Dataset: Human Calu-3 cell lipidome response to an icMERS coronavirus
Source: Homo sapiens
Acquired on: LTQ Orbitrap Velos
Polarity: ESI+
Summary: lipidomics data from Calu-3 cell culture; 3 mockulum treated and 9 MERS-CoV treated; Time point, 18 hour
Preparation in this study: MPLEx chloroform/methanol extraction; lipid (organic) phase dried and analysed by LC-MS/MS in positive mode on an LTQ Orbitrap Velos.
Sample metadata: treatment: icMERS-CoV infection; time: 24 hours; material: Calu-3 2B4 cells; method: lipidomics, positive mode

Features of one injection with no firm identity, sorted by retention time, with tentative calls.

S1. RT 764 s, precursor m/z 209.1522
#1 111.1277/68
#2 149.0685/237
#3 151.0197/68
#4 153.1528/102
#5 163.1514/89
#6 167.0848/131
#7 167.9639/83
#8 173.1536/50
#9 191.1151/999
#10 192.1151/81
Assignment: Ion formula C13H21O2+; adduct and structure open. A better scan would help confirm this. Some main peaks are unassigned, so the spectrum may be mixed.

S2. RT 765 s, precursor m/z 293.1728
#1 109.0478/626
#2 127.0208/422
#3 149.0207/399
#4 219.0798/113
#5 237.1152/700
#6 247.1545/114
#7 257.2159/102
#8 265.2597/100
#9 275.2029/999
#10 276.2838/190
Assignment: Best ion formula, uncertain: C17H25O4+. A better scan would help confirm this. Some main peaks are unassigned, so the spectrum may be mixed.

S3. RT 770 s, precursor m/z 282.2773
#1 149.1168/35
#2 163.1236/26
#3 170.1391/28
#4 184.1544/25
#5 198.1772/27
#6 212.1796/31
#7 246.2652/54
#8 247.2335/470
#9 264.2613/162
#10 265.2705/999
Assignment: Best ion formula, uncertain: C18H36NO+. Some main peaks are unassigned, so the spectrum may be mixed.

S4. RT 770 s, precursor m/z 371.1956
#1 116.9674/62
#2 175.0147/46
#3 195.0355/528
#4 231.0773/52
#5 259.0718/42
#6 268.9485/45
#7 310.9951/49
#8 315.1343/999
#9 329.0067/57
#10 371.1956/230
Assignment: Mass differences fit C4H8 to 315.1343. Formula candidates: C19H32O5P+ (61% of fragment height). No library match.

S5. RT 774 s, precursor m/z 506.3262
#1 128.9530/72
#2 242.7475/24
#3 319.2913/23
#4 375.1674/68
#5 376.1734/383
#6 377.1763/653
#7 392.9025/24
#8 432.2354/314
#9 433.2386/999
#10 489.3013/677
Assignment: Mass differences fit NH3 to 489.3013. Formula candidates: C29H48NO4S+ (49% of fragment height); C32H45ClN3+ (49% of fragment height); C23H49NNaO9+ (49% of fragment height). Assuming C29H48NO4S+: fragments: 489.3013 C29H45O4S+, 433.2386 C25H37O4S+, 377.1763 C21H29O4S+. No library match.

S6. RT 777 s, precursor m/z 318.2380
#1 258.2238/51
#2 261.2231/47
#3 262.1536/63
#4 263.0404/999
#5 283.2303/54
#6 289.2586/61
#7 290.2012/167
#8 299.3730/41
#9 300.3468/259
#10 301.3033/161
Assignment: Ion formula C18H33NNaO2+; adduct and structure open. This ion alone may not settle the call.

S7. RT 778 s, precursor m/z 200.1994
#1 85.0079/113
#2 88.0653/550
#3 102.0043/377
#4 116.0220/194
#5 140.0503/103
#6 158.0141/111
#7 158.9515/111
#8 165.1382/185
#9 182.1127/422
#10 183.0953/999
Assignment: Best ion formula, uncertain: C12H26NO+. Some main peaks are unassigned, so the spectrum may be mixed.

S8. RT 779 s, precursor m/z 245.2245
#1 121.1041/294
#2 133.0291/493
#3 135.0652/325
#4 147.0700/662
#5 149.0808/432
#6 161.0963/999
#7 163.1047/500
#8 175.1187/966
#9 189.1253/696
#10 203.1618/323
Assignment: Ion formula C18H29+; adduct and structure open. A better scan would help confirm this. Some main peaks are unassigned, so the spectrum may be mixed.

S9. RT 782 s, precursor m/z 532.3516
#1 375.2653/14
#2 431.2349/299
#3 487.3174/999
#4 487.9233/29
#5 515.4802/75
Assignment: Formula candidates: C31H51NO4P+ (79% of fragment height). If right, neutral C31H50NO4P, [M+H]+. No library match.

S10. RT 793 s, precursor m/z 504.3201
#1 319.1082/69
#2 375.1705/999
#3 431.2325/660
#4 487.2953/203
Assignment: Best ion formula, uncertain: C29H47NO4P+. (p = 0.59).
Possible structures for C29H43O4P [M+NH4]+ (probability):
- CC(C)(C)c1cc2c(c(C(C)(C)C)c1)OP(=O)(O)Oc1c(cc(C(C)(C)C)cc1C(C)(C)C)C2 0.47
- other 0.53
Peak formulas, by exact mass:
- 319.1082 = C17H20O4P+
- 375.1705 = C21H28O4P+
- 431.2325 = C25H36O4P+
- 487.2953 = C29H44O4P+

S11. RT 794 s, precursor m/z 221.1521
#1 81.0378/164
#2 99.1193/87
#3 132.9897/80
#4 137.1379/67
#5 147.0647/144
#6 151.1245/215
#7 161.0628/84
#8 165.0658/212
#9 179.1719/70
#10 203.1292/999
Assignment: Ion formula C14H21O2+; adduct and structure open. A better scan would help confirm this. Some main peaks are unassigned, so the spectrum may be mixed.

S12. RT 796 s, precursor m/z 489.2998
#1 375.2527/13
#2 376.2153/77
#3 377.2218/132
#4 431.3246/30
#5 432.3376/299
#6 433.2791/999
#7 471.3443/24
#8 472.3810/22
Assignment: Best ion formula, uncertain: C29H44O4P+. The selected precursor is its M+2 isotope peak.

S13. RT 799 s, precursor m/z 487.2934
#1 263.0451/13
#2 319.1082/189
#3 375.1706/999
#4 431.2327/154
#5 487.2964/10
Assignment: [M+H]+ of C29H43O4P; best candidate, uncertain: CC(C)(C)c1cc2c(c(C(C)(C)C)c1)OP(=O)(O)Oc1c(cc(C(C)(C)C)cc1C(C)(C)C)C2. (p = 0.54).
Possible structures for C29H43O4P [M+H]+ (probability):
- CC(C)(C)c1cc2c(c(C(C)(C)C)c1)OP(=O)(O)Oc1c(cc(C(C)(C)C)cc1C(C)(C)C)C2 0.54
- CC(C)(C)c1ccc2c(C(C)(C)C)c1Cc1c(C(C)(C)C)ccc(c1C(C)(C)C)OP(=O)(O)O2 0.04
- COP1(=O)Oc2c(cc(C(C)(C)C)cc2C(C)(C)C)-c2cc(C(C)(C)C)cc(C(C)(C)C)c2O1 0.04
- CC(C)(C)c1cc2c(c(C(C)(C)C)c1)Cc1c(cc(C(C)(C)C)cc1C(C)(C)C)OP(=O)(O)O2 0.04
- other 0.34
Peak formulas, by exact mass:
- 319.1082 = C17H20O4P+
- 375.1706 = C21H28O4P+
- 431.2327 = C25H36O4P+
- 487.2964 = C29H44O4P+ precursor

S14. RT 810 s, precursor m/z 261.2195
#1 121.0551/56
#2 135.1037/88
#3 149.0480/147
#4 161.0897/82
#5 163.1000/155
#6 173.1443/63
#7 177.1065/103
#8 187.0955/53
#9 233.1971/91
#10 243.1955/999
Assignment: Ion formula C18H29O+; adduct and structure open. A better scan would help confirm this. Some main peaks are unassigned, so the spectrum may be mixed.

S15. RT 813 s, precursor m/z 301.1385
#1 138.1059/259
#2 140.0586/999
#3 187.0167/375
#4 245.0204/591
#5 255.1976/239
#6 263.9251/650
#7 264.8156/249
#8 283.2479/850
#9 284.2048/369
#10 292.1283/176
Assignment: Best ion formula, uncertain: C16H22NaO4+. Some main peaks are unassigned, so the spectrum may be mixed.

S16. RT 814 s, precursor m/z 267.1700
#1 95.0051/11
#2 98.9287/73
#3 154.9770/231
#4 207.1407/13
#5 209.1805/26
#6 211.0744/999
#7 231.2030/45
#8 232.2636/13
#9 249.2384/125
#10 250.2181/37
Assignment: Best ion formula, uncertain: C12H28O4P+. A better scan would help confirm this. Some main peaks are unassigned, so the spectrum may be mixed.

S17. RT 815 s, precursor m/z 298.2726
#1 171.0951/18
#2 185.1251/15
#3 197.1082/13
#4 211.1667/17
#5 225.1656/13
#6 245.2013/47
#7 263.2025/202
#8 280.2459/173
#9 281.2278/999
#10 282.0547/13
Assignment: Ion formula C18H36NO2+; adduct and structure open. A better scan would help confirm this. Some main peaks are unassigned, so the spectrum may be mixed.

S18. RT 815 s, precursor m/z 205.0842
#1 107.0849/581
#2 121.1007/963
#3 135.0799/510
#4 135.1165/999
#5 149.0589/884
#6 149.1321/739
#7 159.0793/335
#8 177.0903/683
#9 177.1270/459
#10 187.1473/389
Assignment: Best ion formula, uncertain: C12H13O3+.

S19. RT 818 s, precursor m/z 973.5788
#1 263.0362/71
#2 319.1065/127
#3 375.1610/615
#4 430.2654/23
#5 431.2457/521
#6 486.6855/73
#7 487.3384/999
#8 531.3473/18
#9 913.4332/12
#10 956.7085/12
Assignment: Best ion formula, uncertain: C58H87O8P2+. A better scan would help confirm this. (p = 0.82).
Possible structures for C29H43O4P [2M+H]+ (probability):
- CC(C)(C)c1cc2c(c(C(C)(C)C)c1)OP(=O)(O)Oc1c(cc(C(C)(C)C)cc1C(C)(C)C)C2 0.30
- other 0.70
Peak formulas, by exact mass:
- 319.1065 = C10H25O7P2+
- 431.2457 = C22H41O4P2+

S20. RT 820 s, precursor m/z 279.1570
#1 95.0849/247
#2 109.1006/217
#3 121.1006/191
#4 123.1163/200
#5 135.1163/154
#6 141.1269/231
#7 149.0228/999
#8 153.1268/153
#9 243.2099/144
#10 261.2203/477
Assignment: Ion C16H23O4+, likely [M+H]+ of C16H22O4; structure open. Class: Benzene and substituted derivatives. (p = 0.94).
Possible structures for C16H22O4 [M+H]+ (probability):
- Dibutyl phthalate, CCCCOC(=O)c1ccccc1C(=O)OCCCC 0.30
- Diisobutyl phthalate, CC(C)COC(=O)c1ccccc1C(=O)OCC(C)C 0.10
- MEHP, CCCCC(CC)COC(=O)c1ccccc1C(=O)O 0.04
- other 0.56
Peak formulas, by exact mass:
- 95.0849 = C7H11+
- 109.1006 = C8H13+
- 121.1006 = C9H13+
- 123.1163 = C9H15+
- 135.1163 = C10H15+
- 141.1269 = C9H17O+
- 149.0228 = C8H5O3+
- 153.1268 = C10H17O+

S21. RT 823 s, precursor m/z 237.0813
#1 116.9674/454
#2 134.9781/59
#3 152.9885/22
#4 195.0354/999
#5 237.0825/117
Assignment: Likely calcium adduct ion: CaC8H21O3S+. (p = 0.93)

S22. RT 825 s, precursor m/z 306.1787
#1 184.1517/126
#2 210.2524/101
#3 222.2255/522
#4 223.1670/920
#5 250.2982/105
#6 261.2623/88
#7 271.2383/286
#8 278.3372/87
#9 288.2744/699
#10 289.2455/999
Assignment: Best ion formula, uncertain: C16H24N3O3+. A better scan would help confirm this.

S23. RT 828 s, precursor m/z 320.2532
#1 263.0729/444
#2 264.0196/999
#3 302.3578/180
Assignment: Best ion formula, uncertain: C18H35NNaO2+. This ion alone may not settle the call.

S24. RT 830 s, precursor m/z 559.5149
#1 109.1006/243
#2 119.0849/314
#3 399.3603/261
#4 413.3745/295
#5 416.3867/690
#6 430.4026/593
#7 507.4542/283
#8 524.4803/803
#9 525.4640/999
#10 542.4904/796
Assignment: Best ion formula, uncertain: C36H67N2O2+. This ion alone may not settle the call. (p = 0.75).
Peak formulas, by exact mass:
- 109.1006 = C8H13+
- 119.0849 = C9H11+
- 399.3603 = C28H47O+
- 413.3745 = C29H49O+
- 416.3867 = C28H50NO+
- 430.4026 = C29H52NO+
- 524.4803 = C36H62NO+
- 542.4904 = C36H64NO2+

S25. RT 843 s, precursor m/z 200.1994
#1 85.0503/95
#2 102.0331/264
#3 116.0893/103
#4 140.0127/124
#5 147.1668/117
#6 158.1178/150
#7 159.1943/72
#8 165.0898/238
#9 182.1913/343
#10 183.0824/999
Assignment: Best ion formula, uncertain: C12H26NO+. Some main peaks are unassigned, so the spectrum may be mixed.

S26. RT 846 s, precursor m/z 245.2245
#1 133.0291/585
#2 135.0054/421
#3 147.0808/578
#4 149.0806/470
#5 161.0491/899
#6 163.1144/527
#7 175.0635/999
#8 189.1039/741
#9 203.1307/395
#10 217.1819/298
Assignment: Ion formula C18H29+; adduct and structure open. A better scan would help confirm this. Some main peaks are unassigned, so the spectrum may be mixed.

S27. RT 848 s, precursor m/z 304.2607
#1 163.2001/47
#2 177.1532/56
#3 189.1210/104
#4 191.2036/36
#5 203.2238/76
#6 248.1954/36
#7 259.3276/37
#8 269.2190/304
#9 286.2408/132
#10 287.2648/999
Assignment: Ion formula C20H34NO+; adduct and structure open. A better scan would help confirm this. Some main peaks are unassigned, so the spectrum may be mixed.

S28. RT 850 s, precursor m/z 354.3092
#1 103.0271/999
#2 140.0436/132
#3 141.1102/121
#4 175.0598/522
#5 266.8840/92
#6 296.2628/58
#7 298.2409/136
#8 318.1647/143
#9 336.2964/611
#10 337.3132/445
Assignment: Likely siloxane background ion. A better scan would help confirm this. (p = 0.93)

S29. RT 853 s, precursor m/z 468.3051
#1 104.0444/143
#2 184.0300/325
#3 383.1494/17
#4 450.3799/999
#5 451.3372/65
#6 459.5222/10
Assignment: Ion formula C22H47NO7P+; adduct and structure open. A better scan would help confirm this. Some main peaks are unassigned, so the spectrum may be mixed.

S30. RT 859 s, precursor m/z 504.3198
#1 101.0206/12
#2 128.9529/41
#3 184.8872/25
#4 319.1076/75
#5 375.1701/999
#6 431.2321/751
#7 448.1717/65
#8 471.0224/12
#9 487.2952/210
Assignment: Best ion formula, uncertain: C29H47NO4P+. (p = 0.59).
Possible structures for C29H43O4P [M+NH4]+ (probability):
- CC(C)(C)c1cc2c(c(C(C)(C)C)c1)OP(=O)(O)Oc1c(cc(C(C)(C)C)cc1C(C)(C)C)C2 0.47
- other 0.53
Peak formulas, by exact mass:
- 319.1076 = C17H20O4P+
- 375.1701 = C21H28O4P+
- 431.2321 = C25H36O4P+
- 487.2952 = C29H44O4P+

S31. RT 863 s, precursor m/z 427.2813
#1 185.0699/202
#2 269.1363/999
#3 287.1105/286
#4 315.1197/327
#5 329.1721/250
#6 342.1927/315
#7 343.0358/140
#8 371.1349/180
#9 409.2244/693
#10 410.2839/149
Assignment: Best ion formula, uncertain: C27H39O4+. A better scan would help confirm this. Some main peaks are unassigned, so the spectrum may be mixed.

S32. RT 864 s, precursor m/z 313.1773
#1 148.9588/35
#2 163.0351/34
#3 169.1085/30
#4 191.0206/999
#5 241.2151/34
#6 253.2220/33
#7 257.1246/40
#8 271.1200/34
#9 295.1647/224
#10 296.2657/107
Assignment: Ion formula C20H25O3+; adduct and structure open. A better scan would help confirm this. Some main peaks are unassigned, so the spectrum may be mixed.

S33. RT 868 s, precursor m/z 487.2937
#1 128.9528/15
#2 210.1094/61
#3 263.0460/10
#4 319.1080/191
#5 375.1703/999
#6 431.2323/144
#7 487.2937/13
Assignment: [M+H]+ of C29H43O4P; best candidate, uncertain: CC(C)(C)c1cc2c(c(C(C)(C)C)c1)OP(=O)(O)Oc1c(cc(C(C)(C)C)cc1C(C)(C)C)C2. Class: Organic phosphoric acids and derivatives. (p = 0.53).
Possible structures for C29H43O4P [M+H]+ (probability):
- CC(C)(C)c1cc2c(c(C(C)(C)C)c1)OP(=O)(O)Oc1c(cc(C(C)(C)C)cc1C(C)(C)C)C2 0.53
- CC(C)(C)c1ccc2c(C(C)(C)C)c1Cc1c(C(C)(C)C)ccc(c1C(C)(C)C)OP(=O)(O)O2 0.04
- COP1(=O)Oc2c(cc(C(C)(C)C)cc2C(C)(C)C)-c2cc(C(C)(C)C)cc(C(C)(C)C)c2O1 0.04
- CC(C)(C)c1cc2c(c(C(C)(C)C)c1)Cc1c(cc(C(C)(C)C)cc1C(C)(C)C)OP(=O)(O)O2 0.04
- other 0.35
Peak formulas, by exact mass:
- 319.1080 = C17H20O4P+
- 375.1703 = C21H28O4P+
- 431.2323 = C25H36O4P+
- 487.2937 = C29H44O4P+ precursor

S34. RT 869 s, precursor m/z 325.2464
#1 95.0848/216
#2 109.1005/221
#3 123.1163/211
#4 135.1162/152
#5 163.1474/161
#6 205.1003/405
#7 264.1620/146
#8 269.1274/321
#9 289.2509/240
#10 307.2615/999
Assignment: Best ion formula, uncertain: C18H33N2O3+. A better scan would help confirm this.
